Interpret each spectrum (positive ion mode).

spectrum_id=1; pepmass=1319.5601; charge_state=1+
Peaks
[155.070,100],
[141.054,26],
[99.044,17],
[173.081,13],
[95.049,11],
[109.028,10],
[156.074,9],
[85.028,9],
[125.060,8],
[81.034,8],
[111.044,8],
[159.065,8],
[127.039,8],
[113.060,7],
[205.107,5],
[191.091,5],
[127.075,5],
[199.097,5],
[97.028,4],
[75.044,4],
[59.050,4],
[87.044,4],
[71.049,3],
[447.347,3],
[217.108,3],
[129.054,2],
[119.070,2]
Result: By mass alone: 159.065 C7H11O4+, 155.070 C8H11O3+, 141.054 C7H9O3+, 127.039 C6H7O3+, 125.060 C7H9O2+, 113.060 C6H9O2+, 111.044 C6H7O2+, 109.028 C6H5O2+, 99.044 C5H7O2+, 95.049 C6H7O+, 85.028 C4H5O2+, 81.034 C5H5O+. No formula scored well. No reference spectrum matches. RT 4.8 min.

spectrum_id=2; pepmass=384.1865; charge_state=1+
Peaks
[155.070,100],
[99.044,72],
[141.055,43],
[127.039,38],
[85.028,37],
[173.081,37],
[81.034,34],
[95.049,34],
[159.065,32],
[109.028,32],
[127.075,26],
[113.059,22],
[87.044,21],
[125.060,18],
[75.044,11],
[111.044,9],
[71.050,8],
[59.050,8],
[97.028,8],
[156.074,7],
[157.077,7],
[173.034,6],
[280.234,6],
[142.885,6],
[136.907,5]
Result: Likely formula C15H26O10 ([M+NH4]+, ion C15H30NO10+). RT 4.7 min.
Peaks:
  59.050 = C3H7O+
  71.050 = C4H7O+
  75.044 = C3H7O2+
  81.034 = C5H5O+
  85.028 = C4H5O2+
  87.044 = C4H7O2+
  95.049 = C6H7O+
  97.028 = C5H5O2+
  99.044 = C5H7O2+
  109.028 = C6H5O2+
  111.044 = C6H7O2+
  113.059 = C6H9O2+
  125.060 = C7H9O2+
  127.039 = C6H7O3+
  127.075 = C7H11O2+
  141.055 = C7H9O3+
  155.070 = C8H11O3+
  159.065 = C7H11O4+
  173.081 = C8H13O4+

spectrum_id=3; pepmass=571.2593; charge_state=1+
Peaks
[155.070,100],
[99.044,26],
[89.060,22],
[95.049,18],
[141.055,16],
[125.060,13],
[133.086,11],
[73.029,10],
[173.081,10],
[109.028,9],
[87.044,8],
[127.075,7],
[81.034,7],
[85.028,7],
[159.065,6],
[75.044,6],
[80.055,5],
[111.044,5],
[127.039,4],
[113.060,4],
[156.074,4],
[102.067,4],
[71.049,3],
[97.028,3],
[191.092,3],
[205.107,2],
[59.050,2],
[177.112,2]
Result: Best ion formula, uncertain: C24H43O15+. RT 4.8 min.
Peaks:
  73.029 = C3H5O2+
  75.044 = C3H7O2+
  81.034 = C5H5O+
  85.028 = C4H5O2+
  87.044 = C4H7O2+
  89.060 = C4H9O2+
  95.049 = C6H7O+
  99.044 = C5H7O2+
  109.028 = C6H5O2+
  111.044 = C6H7O2+
  113.060 = C6H9O2+
  125.060 = C7H9O2+
  127.039 = C6H7O3+
  127.075 = C7H11O2+
  133.086 = C6H13O3+
  141.055 = C7H9O3+
  155.070 = C8H11O3+
  159.065 = C7H11O4+
  173.081 = C8H13O4+

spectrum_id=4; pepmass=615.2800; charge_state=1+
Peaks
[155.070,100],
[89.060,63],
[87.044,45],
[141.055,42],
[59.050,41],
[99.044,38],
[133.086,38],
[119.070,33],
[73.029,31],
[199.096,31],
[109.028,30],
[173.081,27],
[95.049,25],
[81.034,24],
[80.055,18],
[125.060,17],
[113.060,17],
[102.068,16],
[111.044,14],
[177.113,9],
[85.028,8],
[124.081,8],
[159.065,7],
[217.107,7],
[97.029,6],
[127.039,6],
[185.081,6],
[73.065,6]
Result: Best ion formula, uncertain: C26H43N6O9S+. The call may need more than this one scan. RT 4.8 min.
Peaks:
  59.050 = C3H7O+
  73.029 = C3H5O2+
  73.065 = C4H9O+
  81.034 = C5H5O+
  85.028 = C4H5O2+
  87.044 = C4H7O2+
  89.060 = C4H9O2+
  95.049 = C6H7O+
  97.029 = C5H5O2+
  99.044 = C5H7O2+
  109.028 = C6H5O2+
  111.044 = C6H7O2+
  113.060 = C6H9O2+
  119.070 = C5H11O3+
  125.060 = C7H9O2+
  127.039 = C6H7O3+
  133.086 = C6H13O3+
  141.055 = C7H9O3+
  159.065 = C7H11O4+
  217.107 = C10H17O5+
Ranked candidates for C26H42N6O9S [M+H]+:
  CSCCC(NC(=O)C1CCCN1C(=O)C(CCC(=O)O)NC(=O)C(CCCCN)NC(=O)C1CCC(=O)N1)C(=O)O (in silico) (0.10)
  something else (0.90)

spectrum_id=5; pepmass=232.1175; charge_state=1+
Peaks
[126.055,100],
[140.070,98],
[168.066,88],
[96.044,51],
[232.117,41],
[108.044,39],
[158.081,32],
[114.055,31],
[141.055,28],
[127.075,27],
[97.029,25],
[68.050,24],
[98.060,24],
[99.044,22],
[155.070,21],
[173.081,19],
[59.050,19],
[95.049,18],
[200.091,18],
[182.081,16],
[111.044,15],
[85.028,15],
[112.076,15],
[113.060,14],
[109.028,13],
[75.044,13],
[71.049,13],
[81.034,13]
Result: Best ion formula, uncertain: C10H18NO5+. RT 4.8 min.
Peaks:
  59.050 = C3H7O+
  68.050 = C4H6N+
  71.049 = C4H7O+
  75.044 = C3H7O2+
  81.034 = C5H5O+
  85.028 = C4H5O2+
  95.049 = C6H7O+
  96.044 = C5H6NO+
  97.029 = C5H5O2+
  98.060 = C5H8NO+
  99.044 = C5H7O2+
  108.044 = C6H6NO+
  109.028 = C6H5O2+
  111.044 = C6H7O2+
  112.076 = C6H10NO+
  113.060 = C6H9O2+
  114.055 = C5H8NO2+
  126.055 = C6H8NO2+
  127.075 = C7H11O2+
  140.070 = C7H10NO2+ (loss of C3H8O3)
  141.055 = C7H9O3+ (loss of C3H9NO2)
  155.070 = C8H11O3+ (loss of C2H7NO2)
  158.081 = C7H12NO3+ (loss of C3H6O2)
  168.066 = C8H10NO3+ (loss of C2H8O2)
  173.081 = C8H13O4+ (loss of C2H5NO)
  182.081 = C9H12NO3+ (loss of CH6O2)
  200.091 = C9H14NO4+ (loss of CH4O)
  232.117 = C10H18NO5+ (precursor)

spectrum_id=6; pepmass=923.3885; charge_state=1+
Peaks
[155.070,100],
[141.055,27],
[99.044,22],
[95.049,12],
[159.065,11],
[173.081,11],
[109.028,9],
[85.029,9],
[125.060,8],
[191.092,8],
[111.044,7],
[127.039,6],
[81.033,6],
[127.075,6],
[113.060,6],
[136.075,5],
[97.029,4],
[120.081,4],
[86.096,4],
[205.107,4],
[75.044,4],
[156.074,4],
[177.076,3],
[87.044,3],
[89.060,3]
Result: By mass alone: 155.070 C8H11O3+, 141.055 C7H9O3+, 127.075 C7H11O2+, 125.060 C7H9O2+, 113.060 C6H9O2+, 111.044 C6H7O2+, 109.028 C6H5O2+, 99.044 C5H7O2+, 95.049 C6H7O+, 85.029 C4H5O2+, 81.033 C5H5O+. No formula scored well. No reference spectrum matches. RT 4.8 min.

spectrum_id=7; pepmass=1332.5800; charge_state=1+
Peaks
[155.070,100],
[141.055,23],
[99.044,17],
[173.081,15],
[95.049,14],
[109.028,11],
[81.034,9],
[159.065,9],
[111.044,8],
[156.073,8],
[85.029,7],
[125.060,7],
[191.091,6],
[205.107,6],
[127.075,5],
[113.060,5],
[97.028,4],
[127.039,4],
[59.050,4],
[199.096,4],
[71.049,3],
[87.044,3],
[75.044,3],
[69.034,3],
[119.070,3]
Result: By mass alone: 155.070 C8H11O3+, 141.055 C7H9O3+, 127.075 C7H11O2+, 125.060 C7H9O2+, 111.044 C6H7O2+, 99.044 C5H7O2+, 95.049 C6H7O+, 85.029 C4H5O2+, 81.034 C5H5O+. No formula scored well. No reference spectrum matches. RT 4.8 min.

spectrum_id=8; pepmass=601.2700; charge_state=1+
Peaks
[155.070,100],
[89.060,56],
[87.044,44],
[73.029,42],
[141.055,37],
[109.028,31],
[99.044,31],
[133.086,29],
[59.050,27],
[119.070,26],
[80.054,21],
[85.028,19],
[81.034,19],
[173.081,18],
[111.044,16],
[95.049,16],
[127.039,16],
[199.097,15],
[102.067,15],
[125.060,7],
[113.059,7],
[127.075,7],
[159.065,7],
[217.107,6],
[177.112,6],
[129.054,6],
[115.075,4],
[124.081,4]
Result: Best ion formula, uncertain: C25H45O16+. RT 4.7 min.
Peaks:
  59.050 = C3H7O+
  73.029 = C3H5O2+
  81.034 = C5H5O+
  85.028 = C4H5O2+
  87.044 = C4H7O2+
  89.060 = C4H9O2+
  95.049 = C6H7O+
  99.044 = C5H7O2+
  109.028 = C6H5O2+
  111.044 = C6H7O2+
  113.059 = C6H9O2+
  115.075 = C6H11O2+
  119.070 = C5H11O3+
  125.060 = C7H9O2+
  127.039 = C6H7O3+
  127.075 = C7H11O2+
  129.054 = C6H9O3+
  133.086 = C6H13O3+
  141.055 = C7H9O3+
  155.070 = C8H11O3+
  159.065 = C7H11O4+
  173.081 = C8H13O4+
  177.112 = C8H17O4+
  199.097 = C10H15O4+
  217.107 = C10H17O5+

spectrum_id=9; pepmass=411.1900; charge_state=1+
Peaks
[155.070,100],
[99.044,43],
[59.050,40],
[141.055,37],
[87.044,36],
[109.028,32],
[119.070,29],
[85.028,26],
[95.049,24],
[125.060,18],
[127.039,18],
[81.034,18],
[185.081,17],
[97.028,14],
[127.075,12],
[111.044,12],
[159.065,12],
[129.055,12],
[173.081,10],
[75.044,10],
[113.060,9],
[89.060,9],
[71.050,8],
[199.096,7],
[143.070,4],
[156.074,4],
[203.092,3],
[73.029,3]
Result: By mass alone: 159.065 C7H11O4+, 155.070 C8H11O3+, 141.055 C7H9O3+, 129.055 C6H9O3+, 127.075 C7H11O2+, 127.039 C6H7O3+, 125.060 C7H9O2+, 119.070 C5H11O3+, 113.060 C6H9O2+, 111.044 C6H7O2+, 109.028 C6H5O2+, 99.044 C5H7O2+, 97.028 C5H5O2+, 95.049 C6H7O+, 89.060 C4H9O2+, 87.044 C4H7O2+, 85.028 C4H5O2+, 81.034 C5H5O+, 75.044 C3H7O2+, 71.050 C4H7O+, 59.050 C3H7O+. Candidate ion formulas, none certain: C23H27N2O5+ (100% of fragment height). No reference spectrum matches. RT 4.8 min.

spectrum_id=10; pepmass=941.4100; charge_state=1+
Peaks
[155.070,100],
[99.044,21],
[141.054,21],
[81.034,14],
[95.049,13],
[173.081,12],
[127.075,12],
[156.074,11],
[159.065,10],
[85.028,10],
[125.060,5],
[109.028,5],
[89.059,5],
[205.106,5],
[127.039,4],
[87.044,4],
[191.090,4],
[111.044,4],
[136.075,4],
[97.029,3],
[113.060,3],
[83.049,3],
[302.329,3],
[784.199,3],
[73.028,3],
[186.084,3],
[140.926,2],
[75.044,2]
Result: By mass alone: 155.070 C8H11O3+, 127.075 C7H11O2+, 99.044 C5H7O2+, 95.049 C6H7O+, 85.028 C4H5O2+, 81.034 C5H5O+. No formula scored well. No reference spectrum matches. RT 4.8 min.

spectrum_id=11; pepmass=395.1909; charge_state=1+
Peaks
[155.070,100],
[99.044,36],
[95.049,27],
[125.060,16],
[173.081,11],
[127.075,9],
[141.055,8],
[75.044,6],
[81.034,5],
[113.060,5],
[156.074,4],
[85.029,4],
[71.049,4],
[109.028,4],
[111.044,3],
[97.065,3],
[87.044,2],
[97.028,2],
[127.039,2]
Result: Likely formula C17H30O10 ([M+H]+, ion C17H31O10+). RT 4.8 min.
Peaks:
  75.044 = C3H7O2+
  81.034 = C5H5O+
  95.049 = C6H7O+
  99.044 = C5H7O2+
  113.060 = C6H9O2+
  125.060 = C7H9O2+
  127.075 = C7H11O2+
  141.055 = C7H9O3+
  155.070 = C8H11O3+
  173.081 = C8H13O4+
Ranked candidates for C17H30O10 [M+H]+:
  COCC1OC(OC2C3COC(O3)C(OC)C2OC)C(OC)C(OC)C1O (in silico) (0.10)
  COCC1OC(OC2C3COC(O3)C(O)C2OC)C(OC)C(OC)C1OC (in silico) (0.03)
  COCC1OC(OC2C=C(OC)C(O)OC2CO)C(OC)C(OC)C1OC (0.03)
  COCC1OC(OC2C3COC(O3)C(OC)C2OC)C(O)C(OC)C1OC (in silico) (0.03)
  something else (0.81)

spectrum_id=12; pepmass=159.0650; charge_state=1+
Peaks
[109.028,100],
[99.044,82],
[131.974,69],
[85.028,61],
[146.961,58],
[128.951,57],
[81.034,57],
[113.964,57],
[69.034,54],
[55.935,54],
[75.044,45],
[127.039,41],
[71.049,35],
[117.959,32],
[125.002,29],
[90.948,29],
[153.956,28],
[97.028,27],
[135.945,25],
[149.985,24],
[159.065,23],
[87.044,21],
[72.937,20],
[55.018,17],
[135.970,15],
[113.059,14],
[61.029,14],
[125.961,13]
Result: Best ion formula, uncertain: C7H11O4+. RT 4.8 min.
Peaks:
  55.018 = C3H3O+
  61.029 = C2H5O2+ (loss of C5H6O2)
  69.034 = C4H5O+ (loss of C3H6O3)
  71.049 = C4H7O+ (loss of C3H4O3)
  75.044 = C3H7O2+ (loss of C4H4O2)
  81.034 = C5H5O+ (loss of C2H6O3)
  85.028 = C4H5O2+ (loss of C3H6O2)
  87.044 = C4H7O2+ (loss of C3H4O2)
  97.028 = C5H5O2+ (loss of C2H6O2)
  99.044 = C5H7O2+ (loss of C2H4O2)
  109.028 = C6H5O2+ (loss of CH6O2)
  113.059 = C6H9O2+ (loss of CH2O2)
  127.039 = C6H7O3+ (loss of CH4O)
  159.065 = C7H11O4+ (precursor)
Ranked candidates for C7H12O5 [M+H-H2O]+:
  4-methoxy-6,8-dioxabicyclo[3.2.1]octane-2,3-diol, COC1C2OCC(O2)C(O)C1O (0.18)
  3-methoxy-6,8-dioxabicyclo[3.2.1]octane-2,4-diol, COC1C(O)C2COC(O2)C1O (0.04)
  something else (0.78)

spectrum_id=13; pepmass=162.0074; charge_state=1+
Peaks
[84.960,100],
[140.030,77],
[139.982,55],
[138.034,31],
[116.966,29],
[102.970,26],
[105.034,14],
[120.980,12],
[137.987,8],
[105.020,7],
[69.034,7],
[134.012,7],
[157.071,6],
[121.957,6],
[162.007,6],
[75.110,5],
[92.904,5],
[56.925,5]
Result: Likely inorganic or metal-containing ion. RT 4.8 min.

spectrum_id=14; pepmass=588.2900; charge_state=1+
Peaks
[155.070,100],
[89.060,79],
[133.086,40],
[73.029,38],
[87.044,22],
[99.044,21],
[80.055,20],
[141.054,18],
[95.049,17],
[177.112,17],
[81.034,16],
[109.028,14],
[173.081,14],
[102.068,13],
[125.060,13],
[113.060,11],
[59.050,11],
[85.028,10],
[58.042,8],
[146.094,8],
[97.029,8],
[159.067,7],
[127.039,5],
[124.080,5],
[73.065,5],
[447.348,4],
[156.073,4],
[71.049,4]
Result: By mass alone: 155.070 C8H11O3+, 133.086 C6H13O3+, 125.060 C7H9O2+, 113.060 C6H9O2+, 109.028 C6H5O2+, 99.044 C5H7O2+, 97.029 C5H5O2+, 89.060 C4H9O2+, 87.044 C4H7O2+, 85.028 C4H5O2+, 81.034 C5H5O+, 73.029 C3H5O2+, 59.050 C3H7O+. Possible markers: 133.086 (polyethylene glycol unit), 89.060 (polyethylene glycol unit). No formula scored well. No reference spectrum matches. RT 4.7 min.

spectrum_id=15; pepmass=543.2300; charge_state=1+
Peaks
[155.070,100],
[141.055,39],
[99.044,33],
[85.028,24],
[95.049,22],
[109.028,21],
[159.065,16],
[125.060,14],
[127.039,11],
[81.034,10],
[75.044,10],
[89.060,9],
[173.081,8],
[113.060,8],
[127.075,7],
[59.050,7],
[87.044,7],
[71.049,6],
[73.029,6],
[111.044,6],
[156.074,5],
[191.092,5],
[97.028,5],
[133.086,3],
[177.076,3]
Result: By mass alone: 155.070 C8H11O3+, 141.055 C7H9O3+, 127.075 C7H11O2+, 125.060 C7H9O2+, 113.060 C6H9O2+, 111.044 C6H7O2+, 109.028 C6H5O2+, 99.044 C5H7O2+, 97.028 C5H5O2+, 95.049 C6H7O+, 89.060 C4H9O2+, 87.044 C4H7O2+, 85.028 C4H5O2+, 81.034 C5H5O+, 75.044 C3H7O2+, 73.029 C3H5O2+, 71.049 C4H7O+, 59.050 C3H7O+. No formula scored well. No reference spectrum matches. RT 4.8 min.

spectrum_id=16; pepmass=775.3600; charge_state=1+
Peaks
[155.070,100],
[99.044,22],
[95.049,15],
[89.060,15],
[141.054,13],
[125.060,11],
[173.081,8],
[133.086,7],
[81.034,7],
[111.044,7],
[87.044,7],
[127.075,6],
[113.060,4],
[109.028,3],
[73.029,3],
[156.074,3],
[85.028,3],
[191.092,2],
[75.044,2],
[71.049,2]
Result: By mass alone: 155.070 C8H11O3+, 133.086 C6H13O3+, 125.060 C7H9O2+, 111.044 C6H7O2+, 99.044 C5H7O2+, 95.049 C6H7O+, 89.060 C4H9O2+, 87.044 C4H7O2+, 81.034 C5H5O+. No formula scored well. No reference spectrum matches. RT 4.8 min.

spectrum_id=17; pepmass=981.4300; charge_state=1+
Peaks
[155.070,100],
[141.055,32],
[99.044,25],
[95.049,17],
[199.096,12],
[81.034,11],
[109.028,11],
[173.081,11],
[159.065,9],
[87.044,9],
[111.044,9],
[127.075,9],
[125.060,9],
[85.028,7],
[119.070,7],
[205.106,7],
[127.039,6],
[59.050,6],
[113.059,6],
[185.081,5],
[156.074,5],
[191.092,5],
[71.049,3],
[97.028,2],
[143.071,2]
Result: By mass alone: 155.070 C8H11O3+, 141.055 C7H9O3+, 127.075 C7H11O2+, 127.039 C6H7O3+, 125.060 C7H9O2+, 119.070 C5H11O3+, 111.044 C6H7O2+, 109.028 C6H5O2+, 99.044 C5H7O2+, 87.044 C4H7O2+, 85.028 C4H5O2+, 81.034 C5H5O+, 59.050 C3H7O+. No formula scored well. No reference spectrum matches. RT 4.8 min.

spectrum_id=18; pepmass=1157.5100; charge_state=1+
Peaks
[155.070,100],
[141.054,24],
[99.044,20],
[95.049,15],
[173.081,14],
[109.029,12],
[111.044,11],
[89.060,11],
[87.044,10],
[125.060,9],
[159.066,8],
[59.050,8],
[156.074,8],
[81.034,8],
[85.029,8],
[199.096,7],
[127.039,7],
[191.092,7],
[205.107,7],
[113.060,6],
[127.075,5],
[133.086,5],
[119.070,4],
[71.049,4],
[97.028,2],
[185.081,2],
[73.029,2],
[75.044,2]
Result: By mass alone: 155.070 C8H11O3+, 141.054 C7H9O3+, 127.075 C7H11O2+, 127.039 C6H7O3+, 125.060 C7H9O2+, 113.060 C6H9O2+, 111.044 C6H7O2+, 109.029 C6H5O2+, 99.044 C5H7O2+, 95.049 C6H7O+, 89.060 C4H9O2+, 87.044 C4H7O2+, 85.029 C4H5O2+, 81.034 C5H5O+, 59.050 C3H7O+. No formula scored well. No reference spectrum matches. RT 4.8 min.

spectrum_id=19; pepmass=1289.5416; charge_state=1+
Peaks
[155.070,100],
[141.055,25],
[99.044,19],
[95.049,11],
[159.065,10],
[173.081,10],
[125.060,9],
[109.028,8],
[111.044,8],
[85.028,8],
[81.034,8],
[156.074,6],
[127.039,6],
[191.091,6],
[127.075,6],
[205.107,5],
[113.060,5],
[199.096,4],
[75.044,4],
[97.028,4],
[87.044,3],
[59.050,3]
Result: By mass alone: 155.070 C8H11O3+, 141.055 C7H9O3+, 127.039 C6H7O3+, 125.060 C7H9O2+, 111.044 C6H7O2+, 109.028 C6H5O2+, 99.044 C5H7O2+, 95.049 C6H7O+, 85.028 C4H5O2+, 81.034 C5H5O+. No formula scored well. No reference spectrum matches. RT 4.7 min.

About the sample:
Organism or sample type: Homo sapiens
Mass spectrometer: Q Exactive
Preparation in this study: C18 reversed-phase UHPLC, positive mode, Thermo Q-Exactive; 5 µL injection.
Time: 19:00
Method: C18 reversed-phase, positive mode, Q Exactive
Title: SEED - - part 1 Jan 2018
MassIVE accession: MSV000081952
